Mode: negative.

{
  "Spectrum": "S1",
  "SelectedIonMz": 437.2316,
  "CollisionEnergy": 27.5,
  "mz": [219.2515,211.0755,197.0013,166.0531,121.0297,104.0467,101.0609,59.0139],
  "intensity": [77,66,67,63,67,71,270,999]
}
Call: Fragments with one fitting formula: 101.0609 C5H9O2-, 59.0139 C2H3O2-.

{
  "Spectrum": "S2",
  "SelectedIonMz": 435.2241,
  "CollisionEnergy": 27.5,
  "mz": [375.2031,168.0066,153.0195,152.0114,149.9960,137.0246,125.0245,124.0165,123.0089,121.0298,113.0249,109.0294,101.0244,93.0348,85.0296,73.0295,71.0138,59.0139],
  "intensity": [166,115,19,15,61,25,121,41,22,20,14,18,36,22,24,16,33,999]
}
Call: Ranked ion formulas (unconfirmed): C20H35O10- (100% of fragment height). Under C20H35O10-: assigned ions: 375.2031 C18H31O8-, 125.0245 C6H5O3-, 59.0139 C2H3O2-. Precursor loses C2H4O2 to 375.2031.

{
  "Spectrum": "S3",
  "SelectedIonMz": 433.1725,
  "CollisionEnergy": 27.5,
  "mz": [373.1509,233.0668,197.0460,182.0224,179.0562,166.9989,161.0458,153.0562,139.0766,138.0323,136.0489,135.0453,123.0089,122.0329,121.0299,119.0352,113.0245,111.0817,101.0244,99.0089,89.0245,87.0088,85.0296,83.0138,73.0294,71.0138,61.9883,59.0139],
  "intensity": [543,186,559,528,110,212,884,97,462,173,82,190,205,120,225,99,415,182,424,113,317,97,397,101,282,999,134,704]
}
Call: Ranked ion formulas (unconfirmed): C20H25N4O7- (100% of fragment height); C19H29O11- (97% of fragment height). Under C20H25N4O7-: peaks explained: 373.1509 C18H21N4O5-, 233.0668 C9H13O7-, 197.0460 C9H9O5-, 179.0562 C6H11O6-, 161.0458 C6H9O5-, 153.0562 C8H9O3-, 139.0766 C8H11O2-, 135.0453 C8H7O2-, 121.0299 C7H5O2-, 119.0352 C4H7O4-, 113.0245 C5H5O3-, 111.0817 C7H11O-, 101.0244 C4H5O3-, 99.0089 C4H3O3-, 89.0245 C3H5O3-, 87.0088 C3H3O3-, 85.0296 C4H5O2-, 83.0138 C4H3O2-, 73.0294 C3H5O2-, 71.0138 C3H3O2-, 59.0139 C2H3O2-. Precursor loses C2H4O2 to 373.1509.

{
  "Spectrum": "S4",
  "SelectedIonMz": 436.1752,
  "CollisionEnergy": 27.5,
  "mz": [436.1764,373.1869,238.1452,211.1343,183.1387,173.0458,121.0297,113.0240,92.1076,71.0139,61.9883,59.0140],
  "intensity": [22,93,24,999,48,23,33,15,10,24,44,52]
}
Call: Ranked ion formulas (unconfirmed): C17H30N3O8S- (96% of fragment height). If right, neutral C17H31N3O8S, [M-H]-. Under C17H30N3O8S-: fragment formulas: 211.1343 C12H19O3-, 183.1387 C11H19O2-, 59.0140 C2H3O2-.

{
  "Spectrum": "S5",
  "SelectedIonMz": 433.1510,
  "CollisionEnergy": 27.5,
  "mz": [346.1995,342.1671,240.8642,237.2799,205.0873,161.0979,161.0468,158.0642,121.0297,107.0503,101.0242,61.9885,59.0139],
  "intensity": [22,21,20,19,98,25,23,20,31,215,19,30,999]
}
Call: Ranked ion formulas (unconfirmed): C23H21N4O5- (78% of fragment height). Fragments with one fitting formula: 107.0503 C7H7O-, 59.0139 C2H3O2-.

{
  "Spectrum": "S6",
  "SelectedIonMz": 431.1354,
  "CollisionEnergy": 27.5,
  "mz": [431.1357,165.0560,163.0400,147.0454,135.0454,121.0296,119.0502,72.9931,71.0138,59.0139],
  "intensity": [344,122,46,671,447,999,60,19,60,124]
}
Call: Ion C22H23O9-, likely [M-H]- of C22H24O9; structure open.
Fragment ions: 59.0139 C2H3O2- | 71.0138 C3H3O2- | 119.0502 C8H7O- | 121.0296 C7H5O2- | 135.0454 C8H7O2- | 147.0454 C9H7O2- | 163.0400 C9H7O3- | 165.0560 C9H9O3- | 431.1357 C22H23O9- precursor

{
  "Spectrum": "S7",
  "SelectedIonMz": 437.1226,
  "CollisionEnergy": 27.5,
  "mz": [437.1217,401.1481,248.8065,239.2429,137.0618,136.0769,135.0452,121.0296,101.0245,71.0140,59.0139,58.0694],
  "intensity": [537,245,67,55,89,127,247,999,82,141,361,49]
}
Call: Ranked ion formulas (unconfirmed): C19H22ClN4O6- (85% of fragment height). Fragments with one fitting formula: 136.0769 C8H10NO-, 101.0245 C4H5O3-, 71.0140 C3H3O2-, 59.0139 C2H3O2-.

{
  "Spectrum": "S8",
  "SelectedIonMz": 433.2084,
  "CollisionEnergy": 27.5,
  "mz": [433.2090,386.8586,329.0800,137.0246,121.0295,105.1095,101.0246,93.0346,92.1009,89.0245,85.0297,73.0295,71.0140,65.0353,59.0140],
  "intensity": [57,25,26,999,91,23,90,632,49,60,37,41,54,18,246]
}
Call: Tentative composition C20H33O10-.
Fragment ions: 59.0140 C2H3O2- | 71.0140 C3H3O2- | 73.0295 C3H5O2- | 89.0245 C3H5O3- | 93.0346 C6H5O- | 101.0246 C4H5O3- | 121.0295 C7H5O2- | 137.0246 C7H5O3- | 433.2090 C20H33O10- precursor

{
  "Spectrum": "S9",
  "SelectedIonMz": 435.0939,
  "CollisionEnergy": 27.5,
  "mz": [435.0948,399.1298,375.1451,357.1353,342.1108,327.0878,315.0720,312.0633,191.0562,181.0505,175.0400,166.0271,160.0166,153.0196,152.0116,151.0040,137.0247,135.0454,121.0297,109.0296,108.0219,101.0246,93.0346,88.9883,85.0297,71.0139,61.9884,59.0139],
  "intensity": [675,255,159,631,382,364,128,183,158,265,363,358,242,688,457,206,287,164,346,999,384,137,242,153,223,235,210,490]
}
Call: Tentative composition C20H19O11-.
Fragment ions: 59.0139 C2H3O2- | 71.0139 C3H3O2- | 85.0297 C4H5O2- | 88.9883 C2HO4- | 93.0346 C6H5O- | 101.0246 C4H5O3- | 108.0219 C6H4O2-• | 109.0296 C6H5O2- | 121.0297 C7H5O2- | 135.0454 C8H7O2- | 137.0247 C7H5O3- | 152.0116 C7H4O4-• | 153.0196 C7H5O4- | 166.0271 C8H6O4-• | 175.0400 C10H7O3- | 181.0505 C9H9O4- | 191.0562 C7H11O6- | 312.0633 C17H12O6-• | 315.0720 C13H15O9- (loss of C7H4O2) | 327.0878 C18H15O6- (loss of C2H4O5) | 435.0948 C20H19O11- precursor

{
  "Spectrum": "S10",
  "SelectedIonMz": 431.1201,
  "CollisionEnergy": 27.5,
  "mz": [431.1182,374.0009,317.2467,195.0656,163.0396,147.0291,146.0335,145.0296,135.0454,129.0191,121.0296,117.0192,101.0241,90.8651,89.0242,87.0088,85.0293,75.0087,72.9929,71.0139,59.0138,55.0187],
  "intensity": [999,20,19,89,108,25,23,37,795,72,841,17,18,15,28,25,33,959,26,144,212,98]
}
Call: Tentative composition C18H23O12-.
Fragment ions: 55.0187 C3H3O- | 59.0138 C2H3O2- | 71.0139 C3H3O2- | 75.0087 C2H3O3- | 121.0296 C7H5O2- | 129.0191 C5H5O4- | 135.0454 C8H7O2- | 163.0396 C9H7O3- | 195.0656 C10H11O4- | 431.1182 C18H23O12- precursor
Candidates, with the chance of each: O=C(OC1C(O)C(O)OC(OC2C(CO)OC(O)C(O)C2O)C1O)c1ccccc1 as [M-H]-, p=13% | O=C(OCCOCCOC1OC(C(=O)O)C(O)C(O)C1O)c1ccccc1 as [M+HCOO]- (in silico), p=3% | none of these, p=84%

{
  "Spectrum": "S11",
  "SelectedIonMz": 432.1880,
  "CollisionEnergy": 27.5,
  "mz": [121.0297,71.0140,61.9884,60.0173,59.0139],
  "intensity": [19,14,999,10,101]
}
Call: Tentative composition C19H30NO10-.
Fragment ions: 59.0139 C2H3O2-

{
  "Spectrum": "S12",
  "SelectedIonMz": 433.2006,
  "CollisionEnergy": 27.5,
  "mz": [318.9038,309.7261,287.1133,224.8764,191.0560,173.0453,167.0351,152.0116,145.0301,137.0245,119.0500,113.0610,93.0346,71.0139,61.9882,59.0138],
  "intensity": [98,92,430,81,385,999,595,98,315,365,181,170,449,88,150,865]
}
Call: Ranked ion formulas (unconfirmed): C19H33N2O7S- (89% of fragment height). Fragments with one fitting formula: 113.0610 C6H9O2-, 93.0346 C6H5O-, 71.0139 C3H3O2-, 59.0138 C2H3O2-. Commonly read as 93.0346 (phenolate), though other structures fit.

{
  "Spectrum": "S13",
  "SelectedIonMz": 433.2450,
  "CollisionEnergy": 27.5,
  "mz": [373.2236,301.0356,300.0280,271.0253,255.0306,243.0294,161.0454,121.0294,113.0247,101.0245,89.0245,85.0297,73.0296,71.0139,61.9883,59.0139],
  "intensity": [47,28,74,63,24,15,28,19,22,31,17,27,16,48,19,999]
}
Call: Tentative composition C21H37O9-.
Fragment ions: 59.0139 C2H3O2- | 71.0139 C3H3O2- | 373.2236 C19H33O7- (loss of C2H4O2)

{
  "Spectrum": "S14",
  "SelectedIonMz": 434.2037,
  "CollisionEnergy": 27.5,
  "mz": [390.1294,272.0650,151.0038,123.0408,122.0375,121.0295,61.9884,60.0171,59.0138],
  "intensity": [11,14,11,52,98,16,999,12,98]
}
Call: Fragments with one fitting formula: 59.0138 C2H3O2-.

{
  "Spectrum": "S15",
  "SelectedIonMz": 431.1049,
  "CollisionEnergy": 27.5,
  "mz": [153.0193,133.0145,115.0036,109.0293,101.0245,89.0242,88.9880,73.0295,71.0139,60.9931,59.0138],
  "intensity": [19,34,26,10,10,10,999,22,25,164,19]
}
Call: Ranked ion formulas (unconfirmed): C14H23O15- (100% of fragment height); C15H19N4O11- (100% of fragment height). Under C14H23O15-: fragment formulas: 88.9880 C2HO4-, 60.9931 CHO3-.

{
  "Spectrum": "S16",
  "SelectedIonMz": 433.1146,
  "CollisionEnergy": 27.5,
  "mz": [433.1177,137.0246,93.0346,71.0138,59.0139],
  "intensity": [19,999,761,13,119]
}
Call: Ion C21H21O10-, likely [M-H]- of C21H22O10; structure open.
Fragment ions: 59.0139 C2H3O2- | 93.0346 C6H5O- | 137.0246 C7H5O3- | 433.1177 C21H21O10- precursor

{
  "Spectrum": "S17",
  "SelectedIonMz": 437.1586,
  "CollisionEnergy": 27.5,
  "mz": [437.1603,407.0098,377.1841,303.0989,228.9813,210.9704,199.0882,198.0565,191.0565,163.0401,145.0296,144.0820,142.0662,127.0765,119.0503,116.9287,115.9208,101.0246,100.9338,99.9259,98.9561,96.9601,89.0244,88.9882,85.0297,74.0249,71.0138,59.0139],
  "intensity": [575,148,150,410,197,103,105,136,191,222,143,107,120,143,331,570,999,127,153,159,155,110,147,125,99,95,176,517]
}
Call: Fragments with one fitting formula: 144.0820 C10H10N-, 142.0662 C10H8N-, 127.0765 C7H11O2-, 101.0246 C4H5O3-, 89.0244 C3H5O3-, 85.0297 C4H5O2-, 74.0249 C2H4NO2-, 71.0138 C3H3O2-, 59.0139 C2H3O2-.

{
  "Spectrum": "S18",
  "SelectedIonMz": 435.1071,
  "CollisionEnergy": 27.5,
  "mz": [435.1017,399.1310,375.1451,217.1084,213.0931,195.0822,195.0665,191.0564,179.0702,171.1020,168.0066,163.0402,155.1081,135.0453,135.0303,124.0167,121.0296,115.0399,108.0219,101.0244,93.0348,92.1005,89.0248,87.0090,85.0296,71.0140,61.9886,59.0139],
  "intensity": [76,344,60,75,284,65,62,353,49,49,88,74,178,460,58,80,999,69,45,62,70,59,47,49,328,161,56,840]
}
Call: Ranked ion formulas (unconfirmed): C24H19O8- (88% of fragment height). Precursor loses HCl to 399.1310. Fragments with one fitting formula: 155.1081 C9H15O2-, 115.0399 C5H7O3-, 101.0244 C4H5O3-, 93.0348 C6H5O-, 85.0296 C4H5O2-, 71.0140 C3H3O2-, 59.0139 C2H3O2-.

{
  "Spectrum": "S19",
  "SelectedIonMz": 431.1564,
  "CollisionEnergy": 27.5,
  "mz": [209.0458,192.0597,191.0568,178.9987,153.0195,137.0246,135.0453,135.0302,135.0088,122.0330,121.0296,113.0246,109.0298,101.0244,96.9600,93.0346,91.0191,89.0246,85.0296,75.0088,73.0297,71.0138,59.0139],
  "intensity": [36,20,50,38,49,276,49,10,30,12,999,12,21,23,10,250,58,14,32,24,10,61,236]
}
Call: Tentative composition C19H27O11-.
Fragment ions: 59.0139 C2H3O2- | 71.0138 C3H3O2- | 93.0346 C6H5O- | 121.0296 C7H5O2- | 135.0453 C8H7O2- | 137.0246 C7H5O3- | 153.0195 C7H5O4- | 191.0568 C7H11O6-

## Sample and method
Study organism: Prunus persica
Acquired on: Q Exactive
Title: Reference metabolome of Prunus persica, several tissues, redundant spectra removed
